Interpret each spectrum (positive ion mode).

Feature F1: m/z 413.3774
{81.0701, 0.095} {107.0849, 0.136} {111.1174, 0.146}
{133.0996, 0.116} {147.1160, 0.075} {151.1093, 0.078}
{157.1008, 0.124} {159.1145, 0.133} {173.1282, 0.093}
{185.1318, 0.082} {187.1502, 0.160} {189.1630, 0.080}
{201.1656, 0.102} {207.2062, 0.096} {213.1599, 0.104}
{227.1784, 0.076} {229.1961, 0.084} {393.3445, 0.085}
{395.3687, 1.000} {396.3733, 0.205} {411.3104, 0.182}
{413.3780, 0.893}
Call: Best ion formula, uncertain: C29H49O+. Retention 7.7 min.

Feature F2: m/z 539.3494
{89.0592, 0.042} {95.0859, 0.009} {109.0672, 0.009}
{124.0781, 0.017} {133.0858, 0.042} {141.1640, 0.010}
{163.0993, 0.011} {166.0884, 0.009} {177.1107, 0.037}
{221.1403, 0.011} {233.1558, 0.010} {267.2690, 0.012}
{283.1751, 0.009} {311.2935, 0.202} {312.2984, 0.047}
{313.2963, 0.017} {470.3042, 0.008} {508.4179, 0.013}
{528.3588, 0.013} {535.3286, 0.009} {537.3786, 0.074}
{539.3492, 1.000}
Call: Low-mass fragments fit 133.0858 C6H13O3+, 89.0592 C4H9O2+. Commonly read as 133.0858 (polyethylene glycol unit), 89.0592 (polyethylene glycol unit), though other structures fit. Retention 7.7 min.

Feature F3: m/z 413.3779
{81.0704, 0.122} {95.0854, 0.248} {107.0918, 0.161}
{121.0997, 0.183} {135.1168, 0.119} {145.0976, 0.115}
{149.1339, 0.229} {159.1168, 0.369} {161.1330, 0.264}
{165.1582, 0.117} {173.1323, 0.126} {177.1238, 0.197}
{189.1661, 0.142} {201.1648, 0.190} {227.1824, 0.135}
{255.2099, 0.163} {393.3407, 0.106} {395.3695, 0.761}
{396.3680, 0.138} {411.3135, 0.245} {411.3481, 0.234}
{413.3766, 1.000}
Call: Ion formula C29H49O+; adduct and structure open. Retention 7.7 min.

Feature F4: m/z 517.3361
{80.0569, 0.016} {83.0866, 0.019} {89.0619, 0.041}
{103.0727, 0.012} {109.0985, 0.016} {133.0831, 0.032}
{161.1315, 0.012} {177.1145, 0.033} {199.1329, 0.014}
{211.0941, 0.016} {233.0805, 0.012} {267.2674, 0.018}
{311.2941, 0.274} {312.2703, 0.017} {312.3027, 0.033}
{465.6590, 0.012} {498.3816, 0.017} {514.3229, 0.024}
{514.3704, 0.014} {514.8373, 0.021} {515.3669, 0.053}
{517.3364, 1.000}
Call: Best ion formula, uncertain: C27H49O9+. A better scan would help confirm this. Confidence 0.86. Retention 7.7 min.
Peaks:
  517.3364 = C27H49O9+ (precursor)
  311.2941 = C20H39O2+
  267.2674 = C18H35O+
  233.0805 = C13H13O4+
  199.1329 = C11H19O3+
  161.1315 = C12H17+

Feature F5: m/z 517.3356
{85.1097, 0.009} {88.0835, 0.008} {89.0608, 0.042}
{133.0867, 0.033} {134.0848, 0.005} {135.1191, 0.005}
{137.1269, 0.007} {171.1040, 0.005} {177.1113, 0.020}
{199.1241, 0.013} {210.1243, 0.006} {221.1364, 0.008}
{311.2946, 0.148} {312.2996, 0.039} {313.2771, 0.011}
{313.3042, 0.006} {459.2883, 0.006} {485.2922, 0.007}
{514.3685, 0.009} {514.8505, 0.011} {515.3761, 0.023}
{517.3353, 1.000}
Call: Best ion formula, uncertain: C27H49O9+. A better scan would help confirm this. Confidence 0.84. Retention 7.8 min.
Peaks:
  517.3353 = C27H49O9+ (precursor)
  311.2946 = C20H39O2+
  177.1113 = C8H17O4+

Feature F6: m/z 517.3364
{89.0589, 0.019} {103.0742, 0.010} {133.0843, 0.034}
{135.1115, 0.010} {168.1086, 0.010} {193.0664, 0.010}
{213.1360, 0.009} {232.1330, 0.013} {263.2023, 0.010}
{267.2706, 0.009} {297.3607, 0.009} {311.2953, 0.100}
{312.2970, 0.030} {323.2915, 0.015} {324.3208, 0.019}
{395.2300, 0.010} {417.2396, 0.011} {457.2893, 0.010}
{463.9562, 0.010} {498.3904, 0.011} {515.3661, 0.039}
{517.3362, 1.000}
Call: Best ion formula, uncertain: C27H49O9+. A better scan would help confirm this. Retention 7.8 min.

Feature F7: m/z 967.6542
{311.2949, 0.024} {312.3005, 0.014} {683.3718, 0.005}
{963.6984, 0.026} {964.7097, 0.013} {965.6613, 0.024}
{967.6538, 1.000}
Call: Best ion formula, uncertain: C48H96NaO17+. This ion alone may not settle the call. Retention 7.8 min.

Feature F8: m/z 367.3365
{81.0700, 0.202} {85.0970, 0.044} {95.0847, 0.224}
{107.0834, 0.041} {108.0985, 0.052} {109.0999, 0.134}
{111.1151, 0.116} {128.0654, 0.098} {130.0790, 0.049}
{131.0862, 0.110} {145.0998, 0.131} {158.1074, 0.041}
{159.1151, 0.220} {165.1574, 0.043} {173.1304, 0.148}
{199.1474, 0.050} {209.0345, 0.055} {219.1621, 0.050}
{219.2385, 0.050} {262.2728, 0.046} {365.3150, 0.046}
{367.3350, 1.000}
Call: Best ion formula, uncertain: C27H43+. Retention 7.8 min.

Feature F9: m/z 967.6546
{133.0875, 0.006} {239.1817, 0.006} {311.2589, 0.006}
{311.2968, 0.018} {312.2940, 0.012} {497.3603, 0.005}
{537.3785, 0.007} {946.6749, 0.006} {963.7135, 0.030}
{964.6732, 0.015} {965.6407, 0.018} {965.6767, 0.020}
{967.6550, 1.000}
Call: Best ion formula, uncertain: C48H96NaO17+. This ion alone may not settle the call. Retention 7.8 min.

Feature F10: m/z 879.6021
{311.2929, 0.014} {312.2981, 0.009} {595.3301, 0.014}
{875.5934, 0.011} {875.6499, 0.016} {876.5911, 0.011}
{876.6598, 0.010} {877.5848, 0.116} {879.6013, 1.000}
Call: Best ion formula, uncertain: C44H88NaO15+. This ion alone may not settle the call. Retention 7.8 min.

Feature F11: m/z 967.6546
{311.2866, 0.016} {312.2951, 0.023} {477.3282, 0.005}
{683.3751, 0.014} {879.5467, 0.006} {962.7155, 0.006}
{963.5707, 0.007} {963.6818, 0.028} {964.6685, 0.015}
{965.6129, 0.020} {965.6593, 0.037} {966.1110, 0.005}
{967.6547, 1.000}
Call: Best ion formula, uncertain: C48H96NaO17+. This ion alone may not settle the call. Retention 7.8 min.

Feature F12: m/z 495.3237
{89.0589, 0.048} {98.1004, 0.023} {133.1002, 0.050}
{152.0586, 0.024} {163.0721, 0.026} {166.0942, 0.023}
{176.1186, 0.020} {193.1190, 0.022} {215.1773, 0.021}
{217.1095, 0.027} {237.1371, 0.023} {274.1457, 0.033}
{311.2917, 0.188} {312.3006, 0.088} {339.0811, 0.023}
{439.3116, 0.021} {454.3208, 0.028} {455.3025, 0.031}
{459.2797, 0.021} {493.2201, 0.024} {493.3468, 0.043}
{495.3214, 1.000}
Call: Low-mass fragments fit 133.1002 C10H13+, 89.0589 C4H9O2+. Commonly read as 89.0589 (polyethylene glycol unit), though other structures fit. Retention 7.8 min.

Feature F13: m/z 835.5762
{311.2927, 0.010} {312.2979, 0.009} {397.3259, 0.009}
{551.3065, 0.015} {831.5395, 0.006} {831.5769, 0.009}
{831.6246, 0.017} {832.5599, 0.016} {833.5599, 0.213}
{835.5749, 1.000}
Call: Best ion formula, uncertain: C42H84NaO14+. This ion alone may not settle the call. Retention 7.8 min.

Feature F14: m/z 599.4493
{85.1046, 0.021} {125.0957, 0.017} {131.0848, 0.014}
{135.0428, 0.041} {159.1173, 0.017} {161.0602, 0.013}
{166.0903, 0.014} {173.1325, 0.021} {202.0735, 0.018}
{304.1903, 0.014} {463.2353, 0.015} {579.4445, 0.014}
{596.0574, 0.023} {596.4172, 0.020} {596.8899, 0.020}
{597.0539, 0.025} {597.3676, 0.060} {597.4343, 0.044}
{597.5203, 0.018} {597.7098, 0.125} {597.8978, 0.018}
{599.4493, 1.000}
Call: Low-mass fragments fit 173.1325 C13H17+, 131.0848 C10H11+, 125.0957 C8H13O+. Retention 7.8 min.

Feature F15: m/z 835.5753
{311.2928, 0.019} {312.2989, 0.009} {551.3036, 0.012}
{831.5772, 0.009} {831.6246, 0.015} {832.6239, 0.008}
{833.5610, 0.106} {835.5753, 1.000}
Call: Best ion formula, uncertain: C42H84NaO14+. This ion alone may not settle the call. Retention 7.8 min.

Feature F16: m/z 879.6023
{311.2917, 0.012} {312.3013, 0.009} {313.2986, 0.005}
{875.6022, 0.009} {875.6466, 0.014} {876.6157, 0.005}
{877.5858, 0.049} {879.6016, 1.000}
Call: Best ion formula, uncertain: C44H88NaO15+. This ion alone may not settle the call. Retention 7.8 min.

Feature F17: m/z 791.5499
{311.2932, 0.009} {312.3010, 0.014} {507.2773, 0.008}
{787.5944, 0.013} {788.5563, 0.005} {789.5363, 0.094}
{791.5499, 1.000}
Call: Ion formula C40H80NaO13+; adduct and structure open. This ion alone may not settle the call. Retention 7.8 min.

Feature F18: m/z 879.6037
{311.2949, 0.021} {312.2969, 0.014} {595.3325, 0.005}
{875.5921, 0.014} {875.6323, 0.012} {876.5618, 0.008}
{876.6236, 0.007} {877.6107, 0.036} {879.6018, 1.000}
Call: Best ion formula, uncertain: C44H88NaO15+. This ion alone may not settle the call. Retention 7.9 min.

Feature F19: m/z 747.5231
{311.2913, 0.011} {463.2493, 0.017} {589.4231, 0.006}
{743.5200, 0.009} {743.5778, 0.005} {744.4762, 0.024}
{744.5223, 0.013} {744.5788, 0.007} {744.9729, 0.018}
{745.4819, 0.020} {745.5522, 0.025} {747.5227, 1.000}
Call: Best ion formula, uncertain: C38H76NaO12+. A better scan would help confirm this. Retention 7.9 min.

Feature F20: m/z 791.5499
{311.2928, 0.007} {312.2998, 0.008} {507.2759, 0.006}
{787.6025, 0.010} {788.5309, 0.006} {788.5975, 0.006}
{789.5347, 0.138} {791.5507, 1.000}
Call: Ion formula C40H80NaO13+; adduct and structure open. This ion alone may not settle the call. Retention 7.9 min.

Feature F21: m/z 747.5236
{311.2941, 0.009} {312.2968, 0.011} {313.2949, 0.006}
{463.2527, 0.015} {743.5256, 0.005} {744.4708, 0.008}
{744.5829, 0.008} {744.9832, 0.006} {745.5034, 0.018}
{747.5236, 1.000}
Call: Best ion formula, uncertain: C38H76NaO12+. A better scan would help confirm this. Retention 7.9 min.

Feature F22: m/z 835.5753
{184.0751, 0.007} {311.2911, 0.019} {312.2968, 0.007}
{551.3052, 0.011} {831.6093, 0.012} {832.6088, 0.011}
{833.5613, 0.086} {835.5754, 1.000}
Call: Best ion formula, uncertain: C42H84NaO14+. This ion alone may not settle the call. Retention 7.9 min.
